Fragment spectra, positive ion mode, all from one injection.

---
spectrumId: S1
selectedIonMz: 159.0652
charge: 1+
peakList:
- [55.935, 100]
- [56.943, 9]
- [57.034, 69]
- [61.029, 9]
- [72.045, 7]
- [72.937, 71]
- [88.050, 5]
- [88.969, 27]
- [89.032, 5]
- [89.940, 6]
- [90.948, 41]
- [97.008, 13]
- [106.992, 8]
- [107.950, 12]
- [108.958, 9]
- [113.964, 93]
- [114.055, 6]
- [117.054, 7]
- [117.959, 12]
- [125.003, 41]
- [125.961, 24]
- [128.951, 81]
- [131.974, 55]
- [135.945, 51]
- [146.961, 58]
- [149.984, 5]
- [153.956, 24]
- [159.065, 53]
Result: Tentative composition C7H11O4+. A better scan would help confirm this. Some main peaks are unassigned, so the spectrum may be mixed. RT 0.0 min.

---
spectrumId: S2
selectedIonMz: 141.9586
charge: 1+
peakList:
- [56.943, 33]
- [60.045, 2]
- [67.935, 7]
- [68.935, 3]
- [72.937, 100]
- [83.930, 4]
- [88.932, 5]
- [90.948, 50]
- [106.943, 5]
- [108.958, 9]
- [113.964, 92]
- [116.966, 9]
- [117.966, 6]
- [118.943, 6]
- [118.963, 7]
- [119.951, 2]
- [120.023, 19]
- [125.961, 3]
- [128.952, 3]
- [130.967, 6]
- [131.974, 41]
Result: Reads as inorganic or metal-containing ion. (p = 0.80). RT 0.0 min.

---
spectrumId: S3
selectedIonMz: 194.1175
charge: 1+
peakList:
- [58.066, 18, "C3H8N+ (loss of C8H8O2)"]
- [84.960, 1]
- [107.049, 3, "C7H7O+ (loss of C4H9NO)"]
- [135.044, 63, "C8H7O2+ (loss of C3H9N)"]
- [136.048, 3]
- [194.118, 100, "C11H16NO2+ (precursor)"]
Result: [M]+ of C11H16NO2; best candidate, uncertain: (4-carboxyphenyl)methyl-trimethylazanium, C[N+](C)(C)Cc1ccc(C(=O)O)cc1. (p = 0.58). RT 0.0 min.
Candidates for C11H16NO2 [M]+, with the chance of each: (4-carboxyphenyl)methyl-trimethylazanium, C[N+](C)(C)Cc1ccc(C(=O)O)cc1: 58%; (3-carboxyphenyl)methyl-trimethylazanium, C[N+](C)(C)Cc1cccc(C(=O)O)c1: 6%; other: 36%

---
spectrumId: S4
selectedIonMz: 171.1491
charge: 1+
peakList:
- [51.950, 2]
- [55.055, 5, "C4H7+ (loss of C5H12N2O)"]
- [72.045, 60, "C3H6NO+ (loss of C6H13N)"]
- [82.945, 3]
- [83.086, 18, "C6H11+ (loss of C3H8N2O)"]
- [89.071, 83, "C3H9N2O+ (loss of C6H10)"]
- [89.940, 18]
- [107.950, 11]
- [125.961, 16]
- [129.954, 3]
- [130.966, 39]
- [131.066, 3]
- [139.039, 4]
- [141.970, 5]
- [147.970, 4]
- [148.018, 5]
- [148.977, 76]
- [171.149, 100, "C9H19N2O+ (precursor)"]
Result: [M+H]+ of C9H18N2O; best candidate, uncertain: 3-Cyclohexyl-1,1-dimethylurea, CN(C)C(=O)NC1CCCCC1. (p = 0.60). RT 0.1 min.
Candidates for C9H18N2O [M+H]+, with the chance of each: 3-Cyclohexyl-1,1-dimethylurea, CN(C)C(=O)NC1CCCCC1: 60%; other: 40%

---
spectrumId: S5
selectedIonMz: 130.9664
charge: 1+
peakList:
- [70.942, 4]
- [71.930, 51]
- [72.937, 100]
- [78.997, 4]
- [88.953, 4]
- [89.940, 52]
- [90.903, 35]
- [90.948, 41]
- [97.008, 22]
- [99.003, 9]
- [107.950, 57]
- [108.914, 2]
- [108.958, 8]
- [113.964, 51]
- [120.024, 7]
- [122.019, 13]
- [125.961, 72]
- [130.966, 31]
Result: Reads as iron adduct ion (FeC2H5NO2+). (p = 0.97). RT 0.1 min.

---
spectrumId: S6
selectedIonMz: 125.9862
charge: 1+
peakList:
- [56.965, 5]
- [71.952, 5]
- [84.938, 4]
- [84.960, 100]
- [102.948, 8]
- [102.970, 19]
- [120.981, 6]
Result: Reads as inorganic or metal-containing ion. (p = 0.80). RT 0.1 min.

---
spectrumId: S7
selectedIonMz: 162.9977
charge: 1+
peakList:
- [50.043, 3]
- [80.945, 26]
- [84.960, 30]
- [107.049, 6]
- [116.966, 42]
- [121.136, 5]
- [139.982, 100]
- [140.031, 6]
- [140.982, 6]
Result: Reads as inorganic or metal-containing ion. (p = 0.80). RT 0.1 min.

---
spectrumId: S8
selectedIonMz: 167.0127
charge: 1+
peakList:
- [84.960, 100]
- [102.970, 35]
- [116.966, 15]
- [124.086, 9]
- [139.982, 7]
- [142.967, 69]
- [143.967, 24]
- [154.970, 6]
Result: Reads as inorganic or metal-containing ion. A better scan would help confirm this. (p = 0.78). RT 0.1 min.

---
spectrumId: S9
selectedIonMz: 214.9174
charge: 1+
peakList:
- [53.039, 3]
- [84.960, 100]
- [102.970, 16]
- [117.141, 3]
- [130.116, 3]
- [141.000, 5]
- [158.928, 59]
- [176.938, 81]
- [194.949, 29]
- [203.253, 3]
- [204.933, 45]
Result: Reads as inorganic or metal-containing ion. (p = 0.80). RT 0.1 min.

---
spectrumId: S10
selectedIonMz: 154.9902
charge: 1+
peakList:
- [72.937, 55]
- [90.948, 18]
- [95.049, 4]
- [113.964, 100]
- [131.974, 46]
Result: Reads as inorganic or metal-containing ion. (p = 0.80). RT 0.1 min.

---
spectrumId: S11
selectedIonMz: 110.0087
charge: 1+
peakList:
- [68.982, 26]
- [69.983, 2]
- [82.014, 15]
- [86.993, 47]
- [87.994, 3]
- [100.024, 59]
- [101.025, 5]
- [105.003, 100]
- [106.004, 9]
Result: Reads as magnesium adduct ion (MgC3H4NO2+). (p = 0.96). RT 0.2 min.

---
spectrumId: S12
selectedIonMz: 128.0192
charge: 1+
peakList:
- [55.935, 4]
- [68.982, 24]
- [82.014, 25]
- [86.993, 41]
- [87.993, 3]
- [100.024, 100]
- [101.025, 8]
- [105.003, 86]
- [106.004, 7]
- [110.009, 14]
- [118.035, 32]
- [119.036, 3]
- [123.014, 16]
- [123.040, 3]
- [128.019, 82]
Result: Reads as magnesium adduct ion (MgC3H6NO3+). (p = 0.73). RT 0.2 min.

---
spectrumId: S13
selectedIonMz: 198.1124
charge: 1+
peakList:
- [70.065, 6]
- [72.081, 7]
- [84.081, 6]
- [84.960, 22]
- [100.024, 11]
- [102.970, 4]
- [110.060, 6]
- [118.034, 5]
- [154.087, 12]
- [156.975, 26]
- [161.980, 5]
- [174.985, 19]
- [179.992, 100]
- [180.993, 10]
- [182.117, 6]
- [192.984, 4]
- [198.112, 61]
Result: Tentative composition C10H16NO3+. A better scan would help confirm this. Some main peaks are unassigned, so the spectrum may be mixed. RT 0.2 min.

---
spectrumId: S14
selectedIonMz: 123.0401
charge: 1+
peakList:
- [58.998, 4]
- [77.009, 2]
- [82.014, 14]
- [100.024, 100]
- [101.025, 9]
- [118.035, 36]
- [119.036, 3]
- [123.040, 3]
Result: Reads as magnesium adduct ion (MgC4H7N2O+). (p = 0.89). RT 0.2 min.

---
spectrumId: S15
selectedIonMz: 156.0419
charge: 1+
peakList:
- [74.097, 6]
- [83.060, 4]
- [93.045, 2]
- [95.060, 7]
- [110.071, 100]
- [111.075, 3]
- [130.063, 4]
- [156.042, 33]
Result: Reads as inorganic or metal-containing ion. A better scan would help confirm this. (p = 0.76). RT 0.2 min.

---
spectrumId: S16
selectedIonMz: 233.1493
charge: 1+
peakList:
- [70.065, 17, "C4H8N+ (loss of C6H13NO4)"]
- [72.081, 98, "C4H10N+ (loss of C6H11NO4)"]
- [73.084, 2]
- [84.081, 14, "C5H10N+ (loss of C5H11NO4)"]
- [89.107, 6, "C4H13N2+ (loss of C6H8O4)"]
- [96.922, 100]
- [106.951, 3]
- [113.107, 6, "C6H13N2+ (loss of C4H8O4)"]
- [114.091, 3]
- [126.092, 5, "C7H12NO+ (loss of C3H9NO3)"]
- [144.102, 4, "C7H14NO2+ (loss of C3H7NO2)"]
- [150.091, 3]
- [154.086, 3]
- [164.920, 28]
- [164.931, 14]
- [173.042, 3]
- [198.112, 63, "C10H16NO3+ (loss of H2O + NH3)"]
- [199.115, 3]
- [215.139, 24, "C10H19N2O3+ (loss of H2O)"]
- [216.123, 75, "C10H18NO4+ (loss of NH3)"]
- [222.920, 5]
- [233.150, 23, "C10H21N2O4+ (precursor)"]
Result: Tentative composition C10H21N2O4+. (p = 0.65). RT 0.2 min.

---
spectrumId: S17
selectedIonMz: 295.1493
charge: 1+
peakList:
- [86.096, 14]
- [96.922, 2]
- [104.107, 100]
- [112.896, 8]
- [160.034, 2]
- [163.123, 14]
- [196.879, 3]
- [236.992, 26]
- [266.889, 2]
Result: Formula candidates: C11H23N2O7+ 0.22. By mass alone: 163.123 C10H15N2+, 104.107 C5H14NO+, 86.096 C5H12N+. Possible markers: 104.107 (choline). RT 0.2 min.

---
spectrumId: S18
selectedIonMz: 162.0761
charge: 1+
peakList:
- [57.034, 3]
- [60.045, 9, "C2H6NO+ (loss of C4H6O3)"]
- [60.081, 54, "C3H10N+ (loss of C3H2O4)"]
- [69.034, 4, "C4H5O+ (loss of C2H7NO3)"]
- [70.065, 3]
- [72.045, 18, "C3H6NO+ (loss of C3H6O3)"]
- [80.050, 12, "C5H6N+ (loss of CH6O4)"]
- [84.044, 19, "C4H6NO+ (loss of C2H6O3)"]
- [84.081, 19, "C5H10N+ (loss of CH2O4)"]
- [85.028, 26, "C4H5O2+ (loss of C2H7NO2)"]
- [94.065, 3]
- [96.044, 6, "C5H6NO+ (loss of CH6O3)"]
- [97.028, 10, "C5H5O2+ (loss of CH7NO2)"]
- [98.060, 5, "C5H8NO+ (loss of CH2O2 + H2O)"]
- [102.091, 19]
- [103.039, 79, "C4H7O3+ (loss of C2H5NO)"]
- [106.065, 39]
- [114.055, 6, "C5H8NO2+ (loss of CH4O2)"]
- [115.039, 3]
- [117.057, 8]
- [120.081, 13]
- [126.055, 4, "C6H8NO2+ (loss of 2 H2O)"]
- [127.039, 4]
- [130.065, 56]
- [132.081, 100]
- [144.065, 10, "C6H10NO3+ (loss of H2O)"]
- [156.975, 4]
- [162.076, 28, "C6H12NO4+ (precursor)"]
Result: Composition C6H12NO4+; not identified further. (p = 0.98). RT 0.2 min.
Candidates for C6H13NO5 [M+H-H2O]+, with the chance of each: 2-amino-6-(hydroxymethyl)oxane-3,4,5-triol, NC1OC(CO)C(O)C(O)C1O: 10%; Glucosamine, NC1C(O)OC(CO)C(O)C1O: 5%; other: 85%

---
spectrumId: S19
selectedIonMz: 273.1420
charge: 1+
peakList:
- [70.065, 5, "C4H8N+"]
- [72.081, 5, "C4H10N+"]
- [90.977, 26]
- [96.922, 10]
- [98.919, 5]
- [111.089, 50, "C4H12N2Na+ (loss of C6H10O5)"]
- [112.087, 6]
- [112.896, 23]
- [114.893, 27]
- [143.032, 48, "C4H8NaO4+ (loss of C6H14N2O)"]
- [153.064, 4, "C5H10N2NaO2+ (loss of C5H12O3)"]
- [153.100, 60, "C6H14N2NaO+ (loss of C4H8O4)"]
- [154.047, 10, "C5H9NNaO3+ (loss of C5H13NO2)"]
- [156.042, 26]
- [183.111, 22, "C7H16N2NaO2+ (loss of C3H6O3)"]
- [187.036, 5]
- [190.097, 9]
- [196.878, 25]
- [198.876, 13]
- [212.853, 23]
- [213.123, 13, "C10H17N2O3+ (loss of H5NaO2)"]
- [214.007, 12]
- [214.850, 12]
- [215.966, 5]
- [222.895, 6]
- [237.121, 22]
- [238.119, 13]
- [273.144, 100, "C10H22N2NaO5+ (precursor)"]
Result: Tentative composition C10H22N2NaO5+. This ion alone may not settle the call. (p = 0.66). RT 0.2 min.

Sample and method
Source: Homo sapiens
Instrument: Q Exactive
Preparation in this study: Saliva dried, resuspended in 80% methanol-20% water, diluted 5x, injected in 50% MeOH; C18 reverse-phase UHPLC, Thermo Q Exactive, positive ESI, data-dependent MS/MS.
Sample: extract: 80% methanol; material: saliva; time: 19:00 h
Project: SEED - Saliva Dataset
